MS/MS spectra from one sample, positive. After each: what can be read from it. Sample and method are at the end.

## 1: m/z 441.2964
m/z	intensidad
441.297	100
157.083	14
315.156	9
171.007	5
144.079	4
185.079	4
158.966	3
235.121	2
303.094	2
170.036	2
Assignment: Tentatively Diisononyl phthalate, CC(C)CCCCCCOC(=O)c1ccccc1C(=O)OCCCCCCC(C)C or a related isomer (C26H42O4, [M+Na]+). Retention time: 1.5 min.
Peak assignments: 315.156 C17H24NaO4+; 441.297 precursor
Structure candidates for C26H42O4 [M+Na]+, most likely first: 0.50 Diisononyl phthalate, CC(C)CCCCCCOC(=O)c1ccccc1C(=O)OCCCCCCC(C)C; 0.50 not listed

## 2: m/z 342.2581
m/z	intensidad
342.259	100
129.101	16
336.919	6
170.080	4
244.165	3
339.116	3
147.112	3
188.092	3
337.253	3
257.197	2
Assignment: No confident formula. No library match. Retention time: 3.5 min.

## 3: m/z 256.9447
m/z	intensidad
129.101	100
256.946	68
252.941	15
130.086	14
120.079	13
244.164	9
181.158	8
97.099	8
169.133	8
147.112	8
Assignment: No confident formula. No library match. Retention time: 3.6 min.

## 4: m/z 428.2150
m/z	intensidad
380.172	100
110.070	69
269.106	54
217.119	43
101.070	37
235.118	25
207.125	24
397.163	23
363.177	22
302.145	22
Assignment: Fragments with one fitting formula: 101.070 C4H9N2O+. No confident formula. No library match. Retention time: 3.7 min.

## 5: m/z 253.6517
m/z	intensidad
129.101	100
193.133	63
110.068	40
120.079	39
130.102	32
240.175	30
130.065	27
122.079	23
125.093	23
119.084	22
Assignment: No confident formula. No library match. Retention time: 3.7 min.

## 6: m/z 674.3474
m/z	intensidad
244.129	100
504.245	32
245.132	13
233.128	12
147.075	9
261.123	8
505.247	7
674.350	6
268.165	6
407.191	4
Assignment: Tentatively CC(N)C(=O)NC(C(=O)N1CCCC1C(=O)NC(Cc1ccc(O)cc1)C(=O)N1CCCC1C(=O)NC(CCC(N)=O)C(=O)O)C(C)C or a related isomer (C32H47N7O9, [M+H]+). Retention time: 3.8 min.
Peak assignments: 147.075 C5H11N2O3+; 674.350 precursor
Structure candidates for C32H47N7O9 [M+H]+, most likely first: 0.51 CC(N)C(=O)NC(C(=O)N1CCCC1C(=O)NC(Cc1ccc(O)cc1)C(=O)N1CCCC1C(=O)NC(CCC(N)=O)C(=O)O)C(C)C; 0.49 not listed

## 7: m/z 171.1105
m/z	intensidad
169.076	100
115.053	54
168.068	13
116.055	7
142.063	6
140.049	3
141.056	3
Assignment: Ion formula probably C8H15N2O2+. Much of the strong signal is not assigned to this ion. Retention time: 3.8 min.

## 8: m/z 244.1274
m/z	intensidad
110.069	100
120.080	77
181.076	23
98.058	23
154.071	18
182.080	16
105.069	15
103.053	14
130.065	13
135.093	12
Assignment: Fragments with one fitting formula: 120.080 C8H10N+. Commonly read as 120.080 (phenylalanine immonium), though other structures fit. Tentative formulas, best first: C10H18N3O4+ (score 0.42, explains 67%). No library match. Retention time: 3.9 min.

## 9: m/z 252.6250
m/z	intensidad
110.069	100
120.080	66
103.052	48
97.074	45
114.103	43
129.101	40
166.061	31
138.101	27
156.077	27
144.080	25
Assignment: No confident formula. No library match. Retention time: 3.9 min.

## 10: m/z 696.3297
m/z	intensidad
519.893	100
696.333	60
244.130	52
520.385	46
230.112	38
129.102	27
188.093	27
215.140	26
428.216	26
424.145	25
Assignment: Likely formula C32H47N7O9 ([M+Na]+, ion C32H47N7NaO9+). Another ion of the same compound would help confirm this. Retention time: 3.9 min.
Peak assignments: 129.102 C6H13N2O+; 696.333 precursor

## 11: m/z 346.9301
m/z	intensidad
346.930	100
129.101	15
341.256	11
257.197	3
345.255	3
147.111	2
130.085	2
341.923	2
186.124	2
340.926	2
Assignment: No confident formula. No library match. Retention time: 4.0 min.

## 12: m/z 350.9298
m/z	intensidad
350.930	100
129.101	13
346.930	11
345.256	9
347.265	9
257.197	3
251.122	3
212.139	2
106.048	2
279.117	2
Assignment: Fragments with one fitting formula: 106.048 C3H8NO3+. No confident formula. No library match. Retention time: 4.0 min.

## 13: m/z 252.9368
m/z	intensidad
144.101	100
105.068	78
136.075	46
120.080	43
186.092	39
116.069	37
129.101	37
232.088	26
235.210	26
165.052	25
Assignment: No confident formula. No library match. Retention time: 4.1 min.

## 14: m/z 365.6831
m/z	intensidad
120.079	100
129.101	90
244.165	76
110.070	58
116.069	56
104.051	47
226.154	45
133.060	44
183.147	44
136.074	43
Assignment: Fragments with one fitting formula: 116.069 C5H10NO2+. No confident formula. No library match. Retention time: 4.3 min.

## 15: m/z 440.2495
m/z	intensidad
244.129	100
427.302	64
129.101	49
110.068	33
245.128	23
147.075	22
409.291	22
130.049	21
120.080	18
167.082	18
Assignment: Ion formula probably C20H34N5O6+. Retention time: 4.5 min.
Peak assignments: 120.080 C8H10N+; 129.101 C6H13N2O+; 130.049 C5H8NO3+; 147.075 C5H11N2O3+
Structure candidates for C20H33N5O6 [M+H]+, most likely first: 0.19 CC(C)C(NC(=O)C1CCCN1)C(=O)N1CCCC1C(=O)NC(CCC(N)=O)C(=O)O (in silico); 0.81 not listed

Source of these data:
Source: Xenorhabdus
Acquired on: impact
Study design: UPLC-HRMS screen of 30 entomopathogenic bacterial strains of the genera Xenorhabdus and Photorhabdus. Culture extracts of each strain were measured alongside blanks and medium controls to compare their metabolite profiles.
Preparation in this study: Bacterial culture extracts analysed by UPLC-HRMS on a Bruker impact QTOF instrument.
Study: Xenorhabdus Photorhabdus GoetheUni
Accession: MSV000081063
